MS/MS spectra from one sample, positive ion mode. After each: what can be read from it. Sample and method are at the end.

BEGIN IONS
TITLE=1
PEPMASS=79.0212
61.0109 21 C2H5S+ (H2O lost)
62.0188 6
62.9902 2
63.9980 74
79.0213 100 precursor
END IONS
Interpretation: Likely Dimethyl sulfoxide, C[S+](C)[O-] or a close isomer (C2H6OS, [M+H]+). Eluted at 8.3 min.
Possible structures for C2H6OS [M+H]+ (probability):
Dimethyl sulfoxide, C[S+](C)[O-] (0.39)
other (0.61)

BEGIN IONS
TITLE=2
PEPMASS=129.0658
56.0499 14 C3H6N+ (C2H3NO2 lost)
83.0605 16 C4H7N2+ (CH2O2 lost)
84.0445 100 C4H6NO+ (CH3NO lost)
84.0809 48
85.0285 4 C4H5O2+ (CH4N2 lost)
85.0842 3
END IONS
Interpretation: [M+H-H2O]+ of C5H10N2O3, probably Glutamine, NC(=O)CCC(N)C(=O)O. Eluted at 10.5 min.
Possible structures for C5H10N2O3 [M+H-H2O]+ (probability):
Glutamine, NC(=O)CCC(N)C(=O)O (0.88)
other (0.12)

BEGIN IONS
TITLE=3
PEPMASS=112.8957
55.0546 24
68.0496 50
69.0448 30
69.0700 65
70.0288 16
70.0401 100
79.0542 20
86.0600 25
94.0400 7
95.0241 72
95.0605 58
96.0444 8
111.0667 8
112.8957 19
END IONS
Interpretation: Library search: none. No confident formula. Eluted at 9.7 min.

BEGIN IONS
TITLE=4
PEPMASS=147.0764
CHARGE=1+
56.0498 8 C3H6N+ (C2H5NO3 lost)
60.0560 6
64.9274 3
69.0336 4
72.0809 5 C4H10N+ (CHNO3 lost)
84.0445 100 C4H6NO+ (CH5NO2 lost)
84.0809 3
85.0478 5
86.0601 20 C4H8NO+ (CH3NO2 lost)
87.0442 21 C4H7O2+ (CH4N2O lost)
102.0550 3
111.0554 3
130.0499 6 C5H8NO3+ (NH3 lost)
END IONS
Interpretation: Ion formula C5H11N2O3+; adduct and structure open. This scan alone may not settle the call. Eluted at 10.6 min.
Possible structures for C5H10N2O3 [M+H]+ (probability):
Glutamine, NC(=O)CCC(N)C(=O)O (0.30)
2-(3-aminopropylamino)-2-oxoacetic acid, NCCCNC(=O)C(=O)O (in silico) (0.05)
other (0.65)

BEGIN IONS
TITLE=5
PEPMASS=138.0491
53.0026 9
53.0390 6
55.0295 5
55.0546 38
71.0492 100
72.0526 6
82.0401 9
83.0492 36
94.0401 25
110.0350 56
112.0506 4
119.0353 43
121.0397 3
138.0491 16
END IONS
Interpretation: Ion formula C5H5N4O+; adduct and structure open. What was isolated is the M+1 isotope of that ion. Eluted at 8.4 min.

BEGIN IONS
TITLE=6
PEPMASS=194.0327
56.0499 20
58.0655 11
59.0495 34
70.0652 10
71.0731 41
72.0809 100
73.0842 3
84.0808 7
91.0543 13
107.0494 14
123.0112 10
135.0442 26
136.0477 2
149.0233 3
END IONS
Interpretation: Ion formula C6H9KN3O2+; adduct and structure open. Another ion of the same compound would help confirm this. Eluted at 10.2 min.

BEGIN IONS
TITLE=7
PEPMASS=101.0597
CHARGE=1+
53.0026 8 C3HO+ (C2H8O lost)
53.0390 5 C4H5+ (CH4O2 lost)
55.0546 34 C4H7+ (CH2O2 lost)
57.0703 5 C4H9+ (CO2 lost)
59.0607 68
60.0447 5
71.0493 100 C4H7O+ (CH2O lost)
72.0526 5
82.0289 7
82.0653 12
83.0492 43 C5H7O+ (H2O lost)
83.0856 13
99.0554 9
101.0599 8 precursor
END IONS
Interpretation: C5H9O2+; most likely C5H8O2 as [M+H]+. No structure assigned. Eluted at 8.4 min.

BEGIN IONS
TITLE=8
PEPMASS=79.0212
61.0110 22 C2H5S+ (H2O lost)
62.0188 5
62.9902 3
63.9980 70
79.0213 100 precursor
END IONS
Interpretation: Best structure, with high confidence: Dimethyl sulfoxide, C[S+](C)[O-] (C2H6OS, [M+H]+). Eluted at 10.6 min.
Possible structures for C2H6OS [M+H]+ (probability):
Dimethyl sulfoxide, C[S+](C)[O-] (0.91)
other (0.09)

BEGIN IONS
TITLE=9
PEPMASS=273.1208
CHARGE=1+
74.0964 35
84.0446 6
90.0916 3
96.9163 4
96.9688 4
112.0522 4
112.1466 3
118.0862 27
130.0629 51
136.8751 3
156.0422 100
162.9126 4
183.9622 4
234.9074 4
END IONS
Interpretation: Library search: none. No confident formula. Low-mass fragments fit 118.0862 C5H12NO2+, 84.0446 C4H6NO+, 74.0964 C4H12N+. Eluted at 8.8 min.

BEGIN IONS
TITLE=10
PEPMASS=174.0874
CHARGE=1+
60.0560 10
68.0497 7 C4H6N+
69.0337 7 C4H5O+
70.0653 100 C4H8N+
71.0493 19 C4H7O+
71.0686 3
74.0237 3
86.0601 10 C4H8NO+ (C2H4N2O2 lost)
114.0551 85 C5H8NO2+ (CH4N2O lost)
115.0585 5
115.0867 5 C5H11N2O+ (CHNO2 lost)
116.0708 5 C5H10NO2+ (CH2N2O lost)
126.1107 3
END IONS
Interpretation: [M+H]+ of C6H11N3O3; best candidate, uncertain: 2-oxoarginine, N=C(N)NCCCC(=O)C(=O)O. Class: Carboxylic acids and derivatives. Eluted at 10.3 min.
Possible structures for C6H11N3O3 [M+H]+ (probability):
2-oxoarginine, N=C(N)NCCCC(=O)C(=O)O (0.69)
other (0.31)

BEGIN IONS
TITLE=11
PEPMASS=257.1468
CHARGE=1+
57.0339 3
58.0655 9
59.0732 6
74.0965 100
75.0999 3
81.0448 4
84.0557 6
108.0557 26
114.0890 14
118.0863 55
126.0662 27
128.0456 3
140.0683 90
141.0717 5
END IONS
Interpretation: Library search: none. No confident formula. Low-mass fragments fit 118.0863 C5H12NO2+, 108.0557 C5H6N3+, 84.0557 C3H6N3+, 74.0965 C4H12N+, 58.0655 C3H8N+. Eluted at 8.8 min.

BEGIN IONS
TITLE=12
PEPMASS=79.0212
59.0688 2
61.0109 22 C2H5S+ (H2O lost)
62.0188 6
62.9902 3
63.9980 72
79.0213 100 precursor
END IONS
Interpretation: Likely Dimethyl sulfoxide, C[S+](C)[O-] or a close isomer (C2H6OS, [M+H]+). Eluted at 12.2 min.
Possible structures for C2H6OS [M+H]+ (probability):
Dimethyl sulfoxide, C[S+](C)[O-] (0.39)
other (0.61)

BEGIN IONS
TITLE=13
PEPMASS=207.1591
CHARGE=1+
53.0026 2
55.0547 30 C4H7+
57.0703 100 C4H9+
58.0736 2
59.0495 4
66.0340 5
73.0285 2
83.0605 3
89.0598 32 C4H9O2+
123.0505 2
124.0869 3
163.0753 2
167.0930 2
189.9712 2
END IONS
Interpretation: [M+H]+ of C10H22O4; best candidate, uncertain: Triethylene glycol monobutyl ether, CCCCOCCOCCOCCO. Eluted at 12.0 min.
Possible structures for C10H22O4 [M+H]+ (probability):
Triethylene glycol monobutyl ether, CCCCOCCOCCOCCO (0.57)
other (0.43)

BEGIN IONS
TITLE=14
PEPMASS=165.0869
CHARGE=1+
56.0498 94 C3H6N+
57.0338 29 C3H5O+
66.0340 13 C4H4N+ (CH9NO4 lost)
69.0336 4
74.0237 31 C2H4NO2+ (C3H9NO2 lost)
74.0601 10 C3H8NO+ (C2H5NO3 lost)
83.0604 17 C4H7N2+ (CH6O4 lost)
104.0706 17 C4H10NO2+ (CH3NO2 lost)
107.0605 27
116.0705 7
118.0863 23
120.0809 8
122.0812 4
124.0870 100
END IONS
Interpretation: Tentative composition C5H13N2O4+. Eluted at 8.9 min.

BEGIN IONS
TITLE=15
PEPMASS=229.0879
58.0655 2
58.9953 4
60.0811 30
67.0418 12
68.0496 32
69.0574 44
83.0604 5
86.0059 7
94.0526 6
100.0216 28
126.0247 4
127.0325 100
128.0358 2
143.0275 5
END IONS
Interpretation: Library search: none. No confident formula. Eluted at 10.5 min.

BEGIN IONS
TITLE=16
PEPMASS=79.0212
61.0109 21 C2H5S+ (H2O lost)
62.0187 6
62.9902 3
63.9980 74
79.0213 100 precursor
END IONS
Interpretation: Best structure, with high confidence: Dimethyl sulfoxide, C[S+](C)[O-] (C2H6OS, [M+H]+). Eluted at 9.1 min.
Possible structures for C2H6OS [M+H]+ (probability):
Dimethyl sulfoxide, C[S+](C)[O-] (0.91)
other (0.09)

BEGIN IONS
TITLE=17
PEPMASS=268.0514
56.0499 7 C3H6N+
60.0811 5 C3H10N+
69.0574 4
84.0445 22 C4H6NO+
88.0217 100 C3H6NS+
98.9843 40 C2H4KO2+
127.0326 14 C5H7N2S+
134.0271 11 C4H8NO2S+
136.0618 7
END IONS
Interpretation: [M+K]+ of C9H15N3O2S; best candidate, uncertain: Ergothioneine, C[N+](C)(C)C(Cc1cnc([S-])[nH]1)C(=O)O. Another ion of the same compound would help confirm this. Eluted at 10.5 min.

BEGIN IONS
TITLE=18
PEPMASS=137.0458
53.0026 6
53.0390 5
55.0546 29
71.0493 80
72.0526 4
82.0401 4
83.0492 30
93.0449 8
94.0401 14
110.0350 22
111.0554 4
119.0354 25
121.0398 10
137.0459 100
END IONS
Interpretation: Ion formula C5H5N4O+; adduct and structure open. Eluted at 8.3 min.

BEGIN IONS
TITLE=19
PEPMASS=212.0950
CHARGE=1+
53.0026 6 C3HO+
58.0655 87 C3H8N+
59.0495 28 C3H7O+
70.0653 8 C4H8N+
72.0809 100 C4H10N+
73.0842 4
86.0965 6 C5H12N+
88.0758 27 C4H10NO+
90.0915 53 C4H12NO+
123.0111 92 C3H7O3S+ (C4H11NO lost)
124.0145 3
141.0217 10 C3H9O4S+ (C4H9N lost)
168.0690 25 C5H14NO3S+ (C2H4O lost)
212.0954 28 precursor
END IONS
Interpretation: Ion formula C7H18NO4S+; adduct and structure open. Eluted at 12.8 min.
Possible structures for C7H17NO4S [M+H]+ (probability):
C[N+](C)(CCO)CCCS(=O)(=O)[O-] (0.30)
other (0.70)

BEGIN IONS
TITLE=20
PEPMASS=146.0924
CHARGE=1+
56.0499 8 C3H6N+ (C2H6N2O2 lost)
60.0560 11
62.9293 11
64.9275 7
69.0337 7 C4H5O+ (CH7N3O lost)
72.0809 8 C4H10N+ (CH2N2O2 lost)
83.0604 4
84.0445 100 C4H6NO+ (CH6N2O lost)
86.0601 47 C4H8NO+ (CH4N2O lost)
87.0442 49 C4H7O2+ (CH5N3 lost)
111.0554 5 C5H7N2O+ (H2O + NH3 lost)
121.9663 5
130.0500 5
146.0924 4 precursor
END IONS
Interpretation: C5H12N3O2+; most likely C5H11N3O2 as [M+H]+. No structure assigned. The call may need more than this one scan. Eluted at 10.7 min.
Possible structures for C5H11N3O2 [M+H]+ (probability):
4-guanidinobutanoic acid, NC(N)=NCCCC(=O)O (0.28)
other (0.72)

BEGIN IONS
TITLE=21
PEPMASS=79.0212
61.0110 23 C2H5S+ (H2O lost)
62.0188 6
62.9902 3
63.9980 72
79.0213 100 precursor
END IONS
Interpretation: Likely Dimethyl sulfoxide, C[S+](C)[O-] or a close isomer (C2H6OS, [M+H]+). Eluted at 11.3 min.
Possible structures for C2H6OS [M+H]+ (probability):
Dimethyl sulfoxide, C[S+](C)[O-] (0.39)
other (0.61)

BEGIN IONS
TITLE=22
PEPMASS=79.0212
61.0109 21 C2H5S+ (H2O lost)
62.0187 6
62.9902 3
63.9980 70
79.0213 100 precursor
END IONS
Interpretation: Likely Dimethyl sulfoxide, C[S+](C)[O-] or a close isomer (C2H6OS, [M+H]+). Eluted at 13.6 min.
Possible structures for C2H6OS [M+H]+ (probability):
Dimethyl sulfoxide, C[S+](C)[O-] (0.45)
other (0.55)

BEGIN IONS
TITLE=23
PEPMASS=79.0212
59.0688 2
61.0109 24 C2H5S+ (H2O lost)
62.0187 6
62.9902 3
63.9980 72
79.0213 100 precursor
END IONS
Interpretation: Likely Dimethyl sulfoxide, C[S+](C)[O-] or a close isomer (C2H6OS, [M+H]+). Eluted at 12.9 min.
Possible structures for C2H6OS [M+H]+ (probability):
Dimethyl sulfoxide, C[S+](C)[O-] (0.39)
other (0.61)

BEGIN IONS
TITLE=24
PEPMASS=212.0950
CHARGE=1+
53.0026 6 C3HO+
58.0654 79 C3H8N+
59.0494 29 C3H7O+
70.0653 7 C4H8N+
72.0808 100 C4H10N+
73.0842 5
86.0965 5 C5H12N+
88.0757 24 C4H10NO+
90.0914 47 C4H12NO+
123.0111 95 C3H7O3S+ (C4H11NO lost)
141.0216 9 C3H9O4S+ (C4H9N lost)
166.0531 4 C5H12NO3S+ (C2H6O lost)
168.0690 26 C5H14NO3S+ (C2H4O lost)
212.0952 28 precursor
END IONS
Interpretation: Ion formula C7H18NO4S+; adduct and structure open. Eluted at 12.1 min.
Possible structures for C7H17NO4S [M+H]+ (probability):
C[N+](C)(CCO)CCCS(=O)(=O)[O-] (0.30)
other (0.70)

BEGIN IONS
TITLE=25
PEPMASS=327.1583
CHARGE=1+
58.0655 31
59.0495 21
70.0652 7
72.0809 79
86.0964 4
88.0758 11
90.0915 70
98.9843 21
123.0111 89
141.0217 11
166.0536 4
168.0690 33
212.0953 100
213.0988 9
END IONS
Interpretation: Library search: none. Ranked ion formulas (unconfirmed): C12H27N2O6S+, score 0.13. Low-mass fragments fit 90.0915 C4H12NO+, 88.0758 C4H10NO+, 72.0809 C4H10N+, 70.0652 C4H8N+, 59.0495 C3H7O+, 58.0655 C3H8N+. Eluted at 9.5 min.

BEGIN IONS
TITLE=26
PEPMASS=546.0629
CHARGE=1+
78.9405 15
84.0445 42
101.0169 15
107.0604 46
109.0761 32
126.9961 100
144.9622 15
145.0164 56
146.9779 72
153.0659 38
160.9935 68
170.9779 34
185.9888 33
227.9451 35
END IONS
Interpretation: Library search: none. No confident formula. Low-mass fragments fit 153.0659 C7H9N2O2+, 109.0761 C6H9N2+, 107.0604 C6H7N2+, 84.0445 C4H6NO+. Often a marker: 84.0445 (glutamate or glutamine fragment); isomers are possible. Eluted at 8.3 min.

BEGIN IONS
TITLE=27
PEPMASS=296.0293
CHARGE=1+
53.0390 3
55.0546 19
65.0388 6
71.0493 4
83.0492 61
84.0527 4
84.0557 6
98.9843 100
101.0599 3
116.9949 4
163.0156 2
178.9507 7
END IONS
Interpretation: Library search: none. Ranked ion formulas (unconfirmed): C7H16KNO7P+, score 0.50; C5H16NO9P2+, score 0.49. Low-mass fragments fit 84.0557 C3H6N3+, 83.0492 C5H7O+, 65.0388 C5H5+, 55.0546 C4H7+. Eluted at 10.2 min.

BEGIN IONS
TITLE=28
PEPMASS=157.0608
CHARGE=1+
58.0655 4
81.0449 2
82.0527 33
82.9894 2
83.0605 52 C4H7N2+ (piece *Cc1c[nH]cn1)
111.0554 100 C5H7N2O+ (CH2O2 lost)
112.0588 6
157.0609 2 precursor
END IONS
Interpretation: [M+H]+ of C6H8N2O3, probably O=C(O)C(O)Cc1c[nH]cn1. Eluted at 8.3 min.
Possible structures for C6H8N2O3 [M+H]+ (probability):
O=C(O)C(O)Cc1c[nH]cn1 (0.81)
other (0.19)

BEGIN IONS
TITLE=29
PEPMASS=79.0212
61.0110 22 C2H5S+ (H2O lost)
62.0188 6
62.9902 2
63.9980 72
79.0213 100 precursor
END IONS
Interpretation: Likely Dimethyl sulfoxide, C[S+](C)[O-] or a close isomer (C2H6OS, [M+H]+). Eluted at 9.9 min.
Possible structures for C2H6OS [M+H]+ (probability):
Dimethyl sulfoxide, C[S+](C)[O-] (0.45)
other (0.55)

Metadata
Species: Escherichia coli
Mass spectrometer: Exactive (Thermo Scientific)
Preparation in this study: Extraction with chloroform:methanol:water (1:3:1) for HILIC (ZIC-pHILIC) or 2:1 chloroform:methanol for lipids (C30 reverse phase); UltiMate 3000 RSLC coupled to Exactive Orbitrap.
Study: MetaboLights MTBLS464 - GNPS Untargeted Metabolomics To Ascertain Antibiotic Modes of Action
Keywords: Escherichia coli
